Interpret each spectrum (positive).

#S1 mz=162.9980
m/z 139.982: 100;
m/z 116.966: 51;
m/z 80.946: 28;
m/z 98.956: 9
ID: Likely inorganic or metal-containing ion. Confidence 0.80. It comes off at 0.9 min.

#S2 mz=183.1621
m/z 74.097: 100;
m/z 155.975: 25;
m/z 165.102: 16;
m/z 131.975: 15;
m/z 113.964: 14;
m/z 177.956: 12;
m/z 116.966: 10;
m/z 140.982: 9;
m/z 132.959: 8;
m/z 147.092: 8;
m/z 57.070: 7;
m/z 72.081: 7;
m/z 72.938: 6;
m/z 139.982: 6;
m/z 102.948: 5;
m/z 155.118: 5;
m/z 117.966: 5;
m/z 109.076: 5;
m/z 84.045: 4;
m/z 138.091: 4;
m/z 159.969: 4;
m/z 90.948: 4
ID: Low-mass fragments fit 72.081 C4H10N+. It comes off at 0.9 min.

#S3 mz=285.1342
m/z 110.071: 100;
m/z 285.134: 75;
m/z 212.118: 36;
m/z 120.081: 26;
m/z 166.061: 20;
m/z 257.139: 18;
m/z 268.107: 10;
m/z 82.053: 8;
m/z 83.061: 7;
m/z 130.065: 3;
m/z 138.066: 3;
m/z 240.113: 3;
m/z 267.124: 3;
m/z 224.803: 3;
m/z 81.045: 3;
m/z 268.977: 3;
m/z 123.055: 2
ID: Likely CYCLO(-HIS-PHE), O=C1NC(Cc2cnc[nH]2)C(=O)NC1Cc1ccccc1 or a close isomer (C15H16N4O2, [M+H]+). Likely class: Carboxylic acids and derivatives. Confidence 0.71. It comes off at 1.0 min.
Structure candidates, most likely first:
CYCLO(-HIS-PHE), O=C1NC(Cc2cnc[nH]2)C(=O)NC1Cc1ccccc1 as [M+H]+, p=71%
Phe-his, NC(Cc1ccccc1)C(=O)NC(Cc1cnc[nH]1)C(=O)O as [M+H-H2O]+, p=9%
something else, p=20%
Assigned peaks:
83.061: C4H7N2+
110.071: C5H8N3+
120.081: C8H10N+
166.061: C7H8N3O2+
212.118: C13H14N3+
257.139: C14H17N4O+
285.134: C15H17N4O2+ (precursor)

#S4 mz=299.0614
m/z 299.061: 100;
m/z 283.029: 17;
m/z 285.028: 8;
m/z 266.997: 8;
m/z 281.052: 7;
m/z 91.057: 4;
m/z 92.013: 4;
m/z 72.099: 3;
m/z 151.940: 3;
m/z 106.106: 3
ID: Likely metal adduct ion. Confidence 0.52. It comes off at 1.0 min.

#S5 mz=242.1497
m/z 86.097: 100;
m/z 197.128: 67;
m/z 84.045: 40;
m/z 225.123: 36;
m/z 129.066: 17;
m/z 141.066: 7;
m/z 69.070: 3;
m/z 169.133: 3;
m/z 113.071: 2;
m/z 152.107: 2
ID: [M+H]+ of C11H19N3O3; a weak lead is CC(C)CC1NC(=O)C(CCC(N)=O)NC1=O or something close to it. Likely class: Carboxylic acids and derivatives. Confidence 0.64. It comes off at 1.1 min.
Structure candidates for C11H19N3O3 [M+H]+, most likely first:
CC(C)CC1NC(=O)C(CCC(N)=O)NC1=O, p=64%
3-(5-butan-2-yl-3,6-dioxopiperazin-2-yl)propanamide, CCC(C)C1NC(=O)C(CCC(N)=O)NC1=O (in silico), p=3%
something else, p=33%
Assigned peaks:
84.045: C4H6NO+
86.097: C5H12N+
129.066: C5H9N2O2+
141.066: C6H9N2O2+
197.128: C10H17N2O2+
225.123: C11H17N2O3+

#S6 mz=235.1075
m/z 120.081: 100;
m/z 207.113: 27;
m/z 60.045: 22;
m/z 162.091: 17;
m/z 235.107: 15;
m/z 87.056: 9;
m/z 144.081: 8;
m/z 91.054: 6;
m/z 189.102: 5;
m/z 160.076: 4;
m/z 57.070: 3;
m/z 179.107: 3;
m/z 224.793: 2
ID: [M+H]+ of C12H14N2O3; a weak lead is CYCLO(-PHE-SER), O=C1NC(Cc2ccccc2)C(=O)NC1CO or something close to it. Likely class: Carboxylic acids and derivatives. Confidence 0.62. It comes off at 1.1 min.
Structure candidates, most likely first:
CYCLO(-PHE-SER), O=C1NC(Cc2ccccc2)C(=O)NC1CO as [M+H]+, p=62%
Ser-phe, NC(CO)C(=O)NC(Cc1ccccc1)C(=O)O as [M+H-H2O]+, p=6%
something else, p=32%
Assigned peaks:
60.045: C2H6NO+
87.056: C3H7N2O+
91.054: C7H7+
120.081: C8H10N+
144.081: C10H10N+
162.091: C10H12NO+
189.102: C11H13N2O+
207.113: C11H15N2O2+
235.107: C12H15N2O3+ (precursor)

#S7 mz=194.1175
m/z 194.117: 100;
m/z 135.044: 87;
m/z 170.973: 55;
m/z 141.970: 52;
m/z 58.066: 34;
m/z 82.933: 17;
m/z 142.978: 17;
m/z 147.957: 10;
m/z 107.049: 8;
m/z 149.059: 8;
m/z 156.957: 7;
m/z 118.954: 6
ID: Composition C11H16NO2+; not identified further. This scan alone may not settle the call. It comes off at 1.2 min.

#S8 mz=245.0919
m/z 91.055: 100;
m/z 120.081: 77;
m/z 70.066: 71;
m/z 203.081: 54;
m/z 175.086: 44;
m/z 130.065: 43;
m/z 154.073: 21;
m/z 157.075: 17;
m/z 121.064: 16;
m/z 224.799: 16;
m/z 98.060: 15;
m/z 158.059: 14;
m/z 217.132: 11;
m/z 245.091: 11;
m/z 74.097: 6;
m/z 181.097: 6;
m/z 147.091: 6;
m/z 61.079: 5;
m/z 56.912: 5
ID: Ion formula probably C13H13N2O3+. May be an in-source fragment. Confidence 0.73. It comes off at 1.2 min.
Assigned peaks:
70.066: C4H8N+
91.055: C7H7+
98.060: C5H8NO+
120.081: C8H10N+
121.064: C8H9O+
130.065: C9H8N+
147.091: C9H11N2+
154.073: C7H10N2O2+•
175.086: C10H11N2O+
203.081: C11H11N2O2+
245.091: C13H13N2O3+ (precursor)

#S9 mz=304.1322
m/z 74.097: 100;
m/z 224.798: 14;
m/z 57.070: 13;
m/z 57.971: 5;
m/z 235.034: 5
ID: Ion formula probably C12H22N3O4S+. This scan alone may not settle the call. Confidence 0.75. It comes off at 1.2 min.
Structure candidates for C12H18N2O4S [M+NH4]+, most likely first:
4-Hydroxytolbutamide, CCCCNC(=O)NS(=O)(=O)c1ccc(CO)cc1, p=20%
something else, p=80%
Assigned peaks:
57.070: C4H9+
74.097: C4H12N+

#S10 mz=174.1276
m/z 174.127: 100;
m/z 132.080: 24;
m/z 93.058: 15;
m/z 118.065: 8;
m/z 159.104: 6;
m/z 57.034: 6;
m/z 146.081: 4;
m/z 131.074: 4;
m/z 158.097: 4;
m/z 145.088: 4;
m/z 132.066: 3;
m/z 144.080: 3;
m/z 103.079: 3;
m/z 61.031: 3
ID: Tentatively 2,2,4-Trimethyl-1,2-dihydroquinoline, CC1=CC(C)(C)Nc2ccccc21 (C12H15N, [M+H]+). Confidence 0.50. It comes off at 1.2 min.
Structure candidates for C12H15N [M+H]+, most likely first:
2,2,4-Trimethyl-1,2-dihydroquinoline, CC1=CC(C)(C)Nc2ccccc21, p=50%
something else, p=50%
Assigned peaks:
93.058: C6H7N+•
118.065: C8H8N+
131.074: C9H9N+•
132.080: C9H10N+
144.080: C10H10N+
145.088: C10H11N+•
158.097: C11H12N+
159.104: C11H13N+•
174.127: C12H16N+ (precursor)

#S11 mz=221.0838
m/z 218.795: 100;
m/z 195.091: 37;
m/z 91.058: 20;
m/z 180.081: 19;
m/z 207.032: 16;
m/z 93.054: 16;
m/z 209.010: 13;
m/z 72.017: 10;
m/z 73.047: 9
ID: Likely metal adduct ion. This scan alone may not settle the call. Confidence 0.95. It comes off at 1.3 min.

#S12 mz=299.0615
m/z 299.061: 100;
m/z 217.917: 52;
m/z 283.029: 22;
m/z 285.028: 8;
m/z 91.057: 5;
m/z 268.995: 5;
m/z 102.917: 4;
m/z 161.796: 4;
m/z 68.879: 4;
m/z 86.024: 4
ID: Likely metal adduct ion. This scan alone may not settle the call. Confidence 0.73. It comes off at 1.4 min.

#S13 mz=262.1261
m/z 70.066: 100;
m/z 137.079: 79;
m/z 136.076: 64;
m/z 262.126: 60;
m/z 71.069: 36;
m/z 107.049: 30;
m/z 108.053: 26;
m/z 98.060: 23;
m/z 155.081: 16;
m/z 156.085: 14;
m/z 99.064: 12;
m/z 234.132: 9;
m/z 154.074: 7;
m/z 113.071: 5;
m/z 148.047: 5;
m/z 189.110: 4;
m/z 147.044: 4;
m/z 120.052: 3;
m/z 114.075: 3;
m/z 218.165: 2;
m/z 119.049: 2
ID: Likely cyclo(tyrosyl-prolyl), O=C1NC(Cc2ccc(O)cc2)C(=O)N2CCCC12 or a close isomer (C14H16N2O3, [M+H]+). Likely class: Carboxylic acids and derivatives. What was isolated is the M+1 isotope of that ion. Confidence 0.87. It comes off at 1.4 min.

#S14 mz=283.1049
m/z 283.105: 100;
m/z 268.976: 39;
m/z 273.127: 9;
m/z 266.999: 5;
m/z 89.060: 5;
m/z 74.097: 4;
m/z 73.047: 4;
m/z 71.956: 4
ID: Ion formula probably C14H16N2NaO3+. This ion alone may not settle the call. It comes off at 1.4 min.

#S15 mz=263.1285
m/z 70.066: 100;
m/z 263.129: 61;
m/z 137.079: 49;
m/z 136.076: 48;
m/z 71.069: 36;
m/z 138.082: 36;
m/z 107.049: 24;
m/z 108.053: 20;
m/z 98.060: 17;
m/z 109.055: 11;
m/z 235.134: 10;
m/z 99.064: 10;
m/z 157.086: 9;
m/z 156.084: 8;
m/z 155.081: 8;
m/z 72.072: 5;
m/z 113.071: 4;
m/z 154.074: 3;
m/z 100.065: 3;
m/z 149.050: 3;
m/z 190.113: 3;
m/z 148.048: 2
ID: Low-mass fragments fit 157.086 C8H13O3+, 107.049 C7H7O+, 98.060 C5H8NO+. It comes off at 1.5 min.

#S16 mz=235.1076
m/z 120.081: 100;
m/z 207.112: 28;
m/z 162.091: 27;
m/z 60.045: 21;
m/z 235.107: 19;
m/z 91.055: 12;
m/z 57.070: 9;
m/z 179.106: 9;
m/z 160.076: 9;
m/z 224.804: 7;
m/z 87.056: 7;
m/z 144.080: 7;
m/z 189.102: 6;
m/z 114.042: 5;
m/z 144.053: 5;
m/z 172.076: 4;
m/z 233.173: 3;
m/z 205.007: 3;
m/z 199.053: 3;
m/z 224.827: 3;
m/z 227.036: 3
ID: [M+H]+ of C12H14N2O3; a weak lead is CYCLO(-PHE-SER), O=C1NC(Cc2ccccc2)C(=O)NC1CO or something close to it. Likely class: Carboxylic acids and derivatives. Confidence 0.61. It comes off at 1.5 min.
Structure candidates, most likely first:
CYCLO(-PHE-SER), O=C1NC(Cc2ccccc2)C(=O)NC1CO as [M+H]+, p=61%
Ser-phe, NC(CO)C(=O)NC(Cc1ccccc1)C(=O)O as [M+H-H2O]+, p=6%
something else, p=33%
Assigned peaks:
57.070: C4H9+
60.045: C2H6NO+
87.056: C3H7N2O+
91.055: C7H7+
120.081: C8H10N+
144.080: C10H10N+
160.076: C10H10NO+
162.091: C10H12NO+
179.106: C11H15O2+
189.102: C11H13N2O+
207.112: C11H15N2O2+
235.107: C12H15N2O3+ (precursor)

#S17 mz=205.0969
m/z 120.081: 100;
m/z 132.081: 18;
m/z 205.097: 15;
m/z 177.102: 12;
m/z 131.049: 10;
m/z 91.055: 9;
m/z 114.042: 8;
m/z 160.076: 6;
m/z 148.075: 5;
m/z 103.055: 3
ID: [M+H]+ of C11H12N2O2; a weak lead is O=C1CNC(=O)C(Cc2ccccc2)N1 or something close to it. Likely class: Carboxylic acids and derivatives. Confidence 0.58. It comes off at 1.5 min.
Structure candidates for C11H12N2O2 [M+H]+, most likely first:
O=C1CNC(=O)C(Cc2ccccc2)N1, p=58%
something else, p=42%
Assigned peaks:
91.055: C7H7+
120.081: C8H10N+
131.049: C9H7O+
132.081: C9H10N+
148.075: C9H10NO+
160.076: C10H10NO+
177.102: C10H13N2O+
205.097: C11H13N2O2+ (precursor)

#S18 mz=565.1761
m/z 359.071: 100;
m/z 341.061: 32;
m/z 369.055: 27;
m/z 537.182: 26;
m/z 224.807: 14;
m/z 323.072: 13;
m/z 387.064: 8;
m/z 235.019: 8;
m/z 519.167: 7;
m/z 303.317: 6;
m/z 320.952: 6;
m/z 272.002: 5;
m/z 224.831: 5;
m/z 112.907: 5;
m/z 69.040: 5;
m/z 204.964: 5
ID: Candidate ion formulas, none certain: C30H31Cl2N4O3+, score 0.16. Precursor loses CO to 537.182. It comes off at 1.5 min.

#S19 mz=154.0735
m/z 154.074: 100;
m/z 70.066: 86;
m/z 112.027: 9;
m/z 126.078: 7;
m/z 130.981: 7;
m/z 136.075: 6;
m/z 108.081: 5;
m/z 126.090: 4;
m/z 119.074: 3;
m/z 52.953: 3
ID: Precursor loses C3H6 to 112.027. Low-mass fragments fit 108.081 C7H10N+. It comes off at 1.5 min.

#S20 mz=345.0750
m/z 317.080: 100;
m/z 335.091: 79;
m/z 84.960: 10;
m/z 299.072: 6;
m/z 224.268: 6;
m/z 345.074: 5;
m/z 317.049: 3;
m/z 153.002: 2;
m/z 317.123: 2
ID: Ion formula probably C21H13O5+. Confidence 0.72. It comes off at 1.6 min.
Assigned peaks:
317.080: C20H13O4+
345.074: C21H13O5+ (precursor)

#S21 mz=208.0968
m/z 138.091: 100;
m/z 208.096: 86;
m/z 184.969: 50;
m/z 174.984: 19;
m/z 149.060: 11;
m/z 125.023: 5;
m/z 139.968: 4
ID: Ion C11H14NO3+, likely [M+H]+ of C11H13NO3; structure open. This scan alone may not settle the call. Confidence 0.73. It comes off at 1.7 min.
Assigned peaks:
125.023: C6H5O3+
138.091: C8H12NO+
149.060: C9H9O2+
208.096: C11H14NO3+ (precursor)

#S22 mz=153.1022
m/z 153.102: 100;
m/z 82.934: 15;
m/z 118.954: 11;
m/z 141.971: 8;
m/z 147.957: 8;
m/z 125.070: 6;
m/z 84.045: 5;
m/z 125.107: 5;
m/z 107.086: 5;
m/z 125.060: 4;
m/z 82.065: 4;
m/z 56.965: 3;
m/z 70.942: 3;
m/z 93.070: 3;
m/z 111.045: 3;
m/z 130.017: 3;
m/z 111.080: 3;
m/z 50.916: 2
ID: Ion formula probably C8H13N2O+. This scan alone may not settle the call. It comes off at 1.7 min.

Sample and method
Organism: Escherichia coli
Instrument: Q Exactive HF
Preparation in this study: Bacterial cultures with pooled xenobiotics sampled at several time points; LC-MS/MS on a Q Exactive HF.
Run details: time: time point 1; method: Q Exactive HF
Data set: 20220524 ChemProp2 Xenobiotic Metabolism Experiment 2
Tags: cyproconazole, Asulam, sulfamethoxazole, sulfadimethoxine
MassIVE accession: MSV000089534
